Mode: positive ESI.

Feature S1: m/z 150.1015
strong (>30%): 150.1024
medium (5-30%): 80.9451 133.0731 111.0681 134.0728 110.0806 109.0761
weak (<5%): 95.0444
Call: Composition C8H12N3+; not identified further. This scan alone may not settle the call. It comes off at 873 s.

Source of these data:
Species: Citrus sinensis
MS platform: maXis 4G
Preparation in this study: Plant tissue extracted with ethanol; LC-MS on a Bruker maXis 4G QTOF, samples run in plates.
Hlb disease rating: 3
Material: Roots
Genotype: rootstock: Swingle
Strain: Valencia
Project: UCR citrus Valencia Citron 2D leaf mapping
